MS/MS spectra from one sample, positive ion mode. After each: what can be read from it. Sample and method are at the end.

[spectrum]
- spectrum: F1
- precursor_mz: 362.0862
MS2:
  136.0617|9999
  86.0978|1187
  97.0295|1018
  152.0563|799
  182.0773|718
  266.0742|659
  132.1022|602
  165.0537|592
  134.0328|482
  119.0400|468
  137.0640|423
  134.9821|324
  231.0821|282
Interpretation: C11H17N5O7P+; most likely C11H16N5O7P as [M+H]+. No structure assigned. RT = 0.6 min.
Possible structures for C11H16N5O7P [M+H]+ (probability): COP(=O)(O)OCC1OC(n2cnc3c(N)ncnc32)C(O)C1O 21% | 2'-O-methyladenosine 5'-monophosphate, COC1C(O)C(COP(=O)(O)O)OC1n1cnc2c(N)ncnc21 4% | other 75%
Peaks: m/z 132.1022 C6H14NO2+ | m/z 136.0617 C5H6N5+

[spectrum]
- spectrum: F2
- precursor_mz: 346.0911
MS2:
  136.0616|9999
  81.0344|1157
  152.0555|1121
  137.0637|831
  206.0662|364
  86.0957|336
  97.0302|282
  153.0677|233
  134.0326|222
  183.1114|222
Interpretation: [M+H]+ of C11H16N5O6P; a weak lead is COP(=O)(O)OC1CC(n2cnc3c(N)ncnc32)OC1CO or something close to it. RT = 0.7 min.
Possible structures for C11H16N5O6P [M+H]+ (probability): COP(=O)(O)OC1CC(n2cnc3c(N)ncnc32)OC1CO 41% | COP(=O)(O)OCC1OC(n2cnc3c(N)ncnc32)CC1O 6% | other 53%
Peaks: m/z 81.0344 C5H5O+ | m/z 136.0616 C5H6N5+

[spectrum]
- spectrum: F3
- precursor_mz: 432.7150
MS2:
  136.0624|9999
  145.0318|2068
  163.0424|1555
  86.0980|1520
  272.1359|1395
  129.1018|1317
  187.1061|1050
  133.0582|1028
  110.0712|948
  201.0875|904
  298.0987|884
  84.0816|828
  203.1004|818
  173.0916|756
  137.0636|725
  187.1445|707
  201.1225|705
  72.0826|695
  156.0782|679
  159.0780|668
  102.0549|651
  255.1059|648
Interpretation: Fragments with one fitting formula: 173.0916 C7H13N2O3+, 110.0712 C5H8N3+, 102.0549 C4H8NO2+, 84.0816 C5H10N+. RT = 3.0 min

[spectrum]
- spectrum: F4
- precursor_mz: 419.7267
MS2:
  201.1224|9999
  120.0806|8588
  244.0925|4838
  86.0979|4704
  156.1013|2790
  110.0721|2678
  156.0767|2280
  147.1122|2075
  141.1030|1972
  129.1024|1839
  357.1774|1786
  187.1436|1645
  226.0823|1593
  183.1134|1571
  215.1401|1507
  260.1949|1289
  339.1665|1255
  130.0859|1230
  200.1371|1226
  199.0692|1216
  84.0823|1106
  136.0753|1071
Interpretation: Fragments with one fitting formula: 156.0767 C6H10N3O2+, 147.1122 C6H15N2O2+, 141.1030 C7H13N2O+, 129.1024 C6H13N2O+, 120.0806 C8H10N+. Often a marker: 120.0806 (phenylalanine immonium); isomers are possible. RT = 3.7 min

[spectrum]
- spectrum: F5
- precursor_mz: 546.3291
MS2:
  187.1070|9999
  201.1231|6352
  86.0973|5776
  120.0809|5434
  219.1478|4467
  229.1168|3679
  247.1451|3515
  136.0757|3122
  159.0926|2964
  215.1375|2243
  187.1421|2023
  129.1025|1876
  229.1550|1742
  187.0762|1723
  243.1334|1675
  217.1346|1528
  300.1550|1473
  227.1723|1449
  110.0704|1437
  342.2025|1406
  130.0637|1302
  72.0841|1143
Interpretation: Best ion formula, uncertain: C28H44N5O6+. RT = 4.0 min.
Peaks: m/z 86.0973 C5H12N+ | m/z 110.0704 C5H8N3+ | m/z 120.0809 C8H10N+ | m/z 129.1025 C6H13N2O+ | m/z 136.0757 C8H10NO+ | m/z 159.0926 C10H11N2+ | m/z 187.0762 C12H11O2+ | m/z 187.1070 C8H15N2O3+ | m/z 201.1231 C9H17N2O3+ | m/z 217.1346 C13H17N2O+ | m/z 219.1478 C11H17N5+• | m/z 229.1168 C8H15N5O3+• | m/z 229.1550 C11H21N2O3+ | m/z 243.1334 C11H19N2O4+ | m/z 247.1451 C14H19N2O2+ | m/z 300.1550 C13H22N3O5+ | m/z 342.2025 C16H28N3O5+

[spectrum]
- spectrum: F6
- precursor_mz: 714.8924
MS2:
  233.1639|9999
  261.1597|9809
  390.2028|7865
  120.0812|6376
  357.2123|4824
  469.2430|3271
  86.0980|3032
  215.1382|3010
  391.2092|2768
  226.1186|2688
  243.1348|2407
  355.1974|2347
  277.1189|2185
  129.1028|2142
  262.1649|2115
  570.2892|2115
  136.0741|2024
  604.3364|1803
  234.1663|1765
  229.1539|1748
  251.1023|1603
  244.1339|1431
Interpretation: Fragments with one fitting formula: 129.1028 C6H13N2O+, 120.0812 C8H10N+. Often a marker: 120.0812 (phenylalanine immonium); isomers are possible. RT = 4.0 min

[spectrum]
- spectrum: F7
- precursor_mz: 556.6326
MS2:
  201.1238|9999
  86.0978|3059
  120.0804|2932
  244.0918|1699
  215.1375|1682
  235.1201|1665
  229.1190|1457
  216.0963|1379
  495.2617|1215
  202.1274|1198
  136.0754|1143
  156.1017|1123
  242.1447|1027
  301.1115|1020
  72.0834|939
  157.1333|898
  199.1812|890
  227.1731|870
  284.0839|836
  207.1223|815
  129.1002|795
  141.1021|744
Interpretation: Fragments with one fitting formula: 120.0804 C8H10N+. Often a marker: 120.0804 (phenylalanine immonium); isomers are possible. RT = 4.1 min

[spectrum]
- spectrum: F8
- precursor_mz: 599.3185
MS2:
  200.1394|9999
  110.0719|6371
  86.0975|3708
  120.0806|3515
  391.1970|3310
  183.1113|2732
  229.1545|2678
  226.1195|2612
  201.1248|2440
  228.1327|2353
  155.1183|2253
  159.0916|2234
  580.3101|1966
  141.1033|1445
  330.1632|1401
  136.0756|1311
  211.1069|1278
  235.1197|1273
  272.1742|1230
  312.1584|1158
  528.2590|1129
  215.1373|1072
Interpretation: Fragments with one fitting formula: 159.0916 C10H11N2+, 155.1183 C8H15N2O+, 120.0806 C8H10N+. Often a marker: 159.0916 (tryptophan immonium), 120.0806 (phenylalanine immonium); isomers are possible. RT = 4.3 min

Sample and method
Species: Mus musculus
Acquired on: maXis
Preparation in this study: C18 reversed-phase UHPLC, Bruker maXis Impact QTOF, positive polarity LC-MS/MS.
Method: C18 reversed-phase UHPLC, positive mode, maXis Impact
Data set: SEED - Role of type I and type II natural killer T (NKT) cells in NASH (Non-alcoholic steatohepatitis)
